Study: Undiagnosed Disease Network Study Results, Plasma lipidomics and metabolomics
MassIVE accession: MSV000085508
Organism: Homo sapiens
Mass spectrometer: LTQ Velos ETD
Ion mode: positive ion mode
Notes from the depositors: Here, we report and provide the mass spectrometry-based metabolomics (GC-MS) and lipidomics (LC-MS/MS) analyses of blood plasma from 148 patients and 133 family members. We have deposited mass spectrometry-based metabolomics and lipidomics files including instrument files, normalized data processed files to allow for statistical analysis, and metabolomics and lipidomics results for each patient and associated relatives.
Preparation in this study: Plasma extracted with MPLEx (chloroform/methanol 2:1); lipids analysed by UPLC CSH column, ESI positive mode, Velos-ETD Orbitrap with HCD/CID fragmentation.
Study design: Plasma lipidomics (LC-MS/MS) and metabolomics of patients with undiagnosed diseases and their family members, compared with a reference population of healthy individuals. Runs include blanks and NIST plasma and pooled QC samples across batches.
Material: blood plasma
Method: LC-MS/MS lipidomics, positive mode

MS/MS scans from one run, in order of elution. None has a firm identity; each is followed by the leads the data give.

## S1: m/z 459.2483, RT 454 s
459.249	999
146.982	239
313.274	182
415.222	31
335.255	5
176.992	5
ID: [M+Na]+ of C21H41O7P; a weak lead is C=COP(=O)(O)OCC(O)COC(=O)CCCCCCCCCCCCCCC or something close to it. Class: Glycerophospholipids.
Peaks:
146.982 C2H5NaO4P+
313.274 C19H37O3+ (loss of C2H4NaO4P)
415.222 C19H37NaO6P+ (loss of C2H4O)
459.249 precursor
Candidates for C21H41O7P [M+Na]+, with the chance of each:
C=COP(=O)(O)OCC(O)COC(=O)CCCCCCCCCCCCCCC 25%
CCCCCCCCCCCCCCCC(=O)OCC(O)COP1(=O)OCCO1 (in silico) 10%
something else 65%

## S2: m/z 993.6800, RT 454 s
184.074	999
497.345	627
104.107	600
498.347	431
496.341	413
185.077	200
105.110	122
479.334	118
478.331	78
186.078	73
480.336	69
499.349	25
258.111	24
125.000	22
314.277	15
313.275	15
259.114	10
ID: Best ion formula, uncertain: C48H101N2O14P2+. What was isolated is the M+2 isotope of that ion.

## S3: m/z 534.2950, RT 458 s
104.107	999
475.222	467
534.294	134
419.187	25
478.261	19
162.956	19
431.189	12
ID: Tentatively the lipid LPC 16:0 (C24H50NO7P, [M+K]+).
Peaks:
104.107 C5H14NO+
475.222 C21H41KO7P+ (loss of C3H9N)
534.294 precursor

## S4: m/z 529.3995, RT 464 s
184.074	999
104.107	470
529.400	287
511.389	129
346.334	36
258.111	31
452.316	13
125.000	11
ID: Mass differences fit H2O to 511.389. By mass alone: 104.107 C5H14NO+. Candidate ion formulas, none certain: C25H58N2O7P+ (score 0.13, explains 100%). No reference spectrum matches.

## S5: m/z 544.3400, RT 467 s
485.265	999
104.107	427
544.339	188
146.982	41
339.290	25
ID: Likely the lipid LPC 18:1 (C26H52NO7P, [M+Na]+). Another ion of the same compound would help confirm this.
Peaks:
104.107 C5H14NO+
146.982 C2H5NaO4P+
485.265 C23H43NaO7P+ (loss of C3H9N)
544.339 precursor

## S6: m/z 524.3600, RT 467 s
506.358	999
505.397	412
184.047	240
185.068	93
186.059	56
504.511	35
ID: Best ion formula, uncertain: C26H53NO7P+. What was isolated is the M+2 isotope of that ion.

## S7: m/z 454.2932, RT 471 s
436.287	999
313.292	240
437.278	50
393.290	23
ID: The ion is C21H45NO7P+. This scan alone may not settle the call.

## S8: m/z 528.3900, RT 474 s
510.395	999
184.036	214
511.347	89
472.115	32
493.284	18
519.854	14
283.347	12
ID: Best ion formula, uncertain: C29H54NO7+. This scan alone may not settle the call. Much of the strong signal is not assigned to this ion.

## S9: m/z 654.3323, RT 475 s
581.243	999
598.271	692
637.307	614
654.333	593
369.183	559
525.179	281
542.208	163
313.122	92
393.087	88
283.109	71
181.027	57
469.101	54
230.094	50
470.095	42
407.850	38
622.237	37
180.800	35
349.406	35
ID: Best ion formula, uncertain: C33H54NO8P2+. This scan alone may not settle the call.
Peaks:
181.027 C5H10O5P+
230.094 C10H17NO3P+
283.109 C14H20O4P+
313.122 C22H17O2+
369.183 C19H30O5P+
393.087 C15H23O8P2+
525.179 C25H35O8P2+ (loss of C8H19N)
542.208 C25H38NO8P2+ (loss of C8H16)
581.243 C29H43O8P2+ (loss of C4H11N)
598.271 C29H46NO8P2+ (loss of C4H8)
637.307 C33H51O8P2+ (loss of NH3)
654.333 precursor

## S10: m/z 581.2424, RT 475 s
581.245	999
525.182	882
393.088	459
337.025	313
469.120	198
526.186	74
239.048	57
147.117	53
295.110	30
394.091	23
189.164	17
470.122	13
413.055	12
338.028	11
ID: Mass differences fit C4H8 to 525.182. By mass alone: 147.117 C11H15+. No confident formula. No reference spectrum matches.

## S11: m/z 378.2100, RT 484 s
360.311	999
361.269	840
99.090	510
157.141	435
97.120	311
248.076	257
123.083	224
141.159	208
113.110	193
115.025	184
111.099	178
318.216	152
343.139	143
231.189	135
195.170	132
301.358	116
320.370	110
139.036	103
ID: Best ion formula, uncertain: C17H32NO8+. This scan alone may not settle the call.

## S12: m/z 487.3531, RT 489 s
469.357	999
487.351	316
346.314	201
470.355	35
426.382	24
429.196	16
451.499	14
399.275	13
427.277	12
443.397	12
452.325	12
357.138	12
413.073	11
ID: Best ion formula, uncertain: C29H47N2O4+. This scan alone may not settle the call. Much of the strong signal is not assigned to this ion.

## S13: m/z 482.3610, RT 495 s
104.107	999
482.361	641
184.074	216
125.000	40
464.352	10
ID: Likely the lipid LPC O-16:0 (C24H52NO6P, [M+H]+).
Peaks:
104.107 C5H14NO+
184.074 C5H15NO4P+
482.361 precursor

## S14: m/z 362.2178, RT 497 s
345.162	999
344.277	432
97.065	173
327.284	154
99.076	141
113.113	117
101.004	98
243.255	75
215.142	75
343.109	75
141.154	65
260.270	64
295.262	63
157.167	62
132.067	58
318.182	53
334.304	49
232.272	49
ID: The ion is C17H32NO7+. This scan alone may not settle the call.

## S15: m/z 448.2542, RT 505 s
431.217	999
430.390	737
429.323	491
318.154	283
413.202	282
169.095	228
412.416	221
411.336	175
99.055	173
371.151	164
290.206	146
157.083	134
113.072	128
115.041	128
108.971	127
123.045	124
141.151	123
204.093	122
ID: By mass alone: 123.045 C7H7O2+, 113.072 C5H9N2O+. No confident formula. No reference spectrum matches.

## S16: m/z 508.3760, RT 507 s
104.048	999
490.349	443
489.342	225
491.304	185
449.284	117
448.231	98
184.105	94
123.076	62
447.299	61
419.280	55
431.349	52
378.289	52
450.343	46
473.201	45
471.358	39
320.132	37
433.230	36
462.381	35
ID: Best ion formula, uncertain: C26H55NO6P+.

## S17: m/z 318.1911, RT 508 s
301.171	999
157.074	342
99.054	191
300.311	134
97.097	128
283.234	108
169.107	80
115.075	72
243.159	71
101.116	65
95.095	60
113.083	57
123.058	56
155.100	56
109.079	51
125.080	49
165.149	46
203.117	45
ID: The ion is C15H28NO6+. This scan alone may not settle the call.

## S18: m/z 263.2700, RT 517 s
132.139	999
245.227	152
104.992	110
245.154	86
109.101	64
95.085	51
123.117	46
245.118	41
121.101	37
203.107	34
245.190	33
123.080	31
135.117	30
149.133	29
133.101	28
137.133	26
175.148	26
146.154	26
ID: Best ion formula, uncertain: C14H35N2O2+.
Peaks:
95.085 C7H11+ (loss of C7H24N2O2)
109.101 C8H13+ (loss of C6H22N2O2)
123.117 C9H15+ (loss of C5H20N2O2)
132.139 C7H18NO+ (loss of C7H17NO)

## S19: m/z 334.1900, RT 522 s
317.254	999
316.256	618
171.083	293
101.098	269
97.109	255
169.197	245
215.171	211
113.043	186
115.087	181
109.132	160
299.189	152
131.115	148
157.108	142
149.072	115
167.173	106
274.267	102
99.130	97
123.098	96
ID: By mass alone: 157.108 C6H13N4O+, 115.087 C5H11N2O+. No confident formula. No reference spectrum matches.

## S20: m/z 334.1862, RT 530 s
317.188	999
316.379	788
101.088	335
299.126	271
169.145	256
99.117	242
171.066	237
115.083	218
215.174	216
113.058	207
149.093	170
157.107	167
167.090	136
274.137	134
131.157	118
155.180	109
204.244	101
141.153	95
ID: The ion is C15H28NO7+. This scan alone may not settle the call.

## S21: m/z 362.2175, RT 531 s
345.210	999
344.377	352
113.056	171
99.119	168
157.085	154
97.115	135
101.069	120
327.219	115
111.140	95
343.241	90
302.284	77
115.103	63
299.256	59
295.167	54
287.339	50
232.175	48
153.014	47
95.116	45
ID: The ion is C17H32NO7+. This scan alone may not settle the call.

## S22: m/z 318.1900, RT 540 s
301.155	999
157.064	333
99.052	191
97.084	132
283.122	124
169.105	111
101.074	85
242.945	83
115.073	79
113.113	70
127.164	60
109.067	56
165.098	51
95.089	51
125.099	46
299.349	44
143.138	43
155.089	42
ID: The ion is C15H28NO6+. This scan alone may not settle the call.

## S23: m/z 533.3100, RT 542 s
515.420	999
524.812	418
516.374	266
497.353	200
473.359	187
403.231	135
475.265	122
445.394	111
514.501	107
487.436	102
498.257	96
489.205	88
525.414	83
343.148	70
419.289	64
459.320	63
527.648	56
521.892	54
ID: Best ion formula, uncertain: C30H45O8+. This scan alone may not settle the call.

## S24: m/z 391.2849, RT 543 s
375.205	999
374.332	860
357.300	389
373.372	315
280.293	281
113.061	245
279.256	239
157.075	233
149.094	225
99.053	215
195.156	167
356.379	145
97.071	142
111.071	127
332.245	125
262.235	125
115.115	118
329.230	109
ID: The ion is C24H39O4+. This scan alone may not settle the call.

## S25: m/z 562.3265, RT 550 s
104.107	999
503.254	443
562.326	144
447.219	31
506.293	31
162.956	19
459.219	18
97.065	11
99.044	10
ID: Tentatively the lipid LPC 18:0 (C26H54NO7P, [M+K]+).
Peaks:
104.107 C5H14NO+
503.254 C23H45KO7P+ (loss of C3H9N)
562.326 precursor
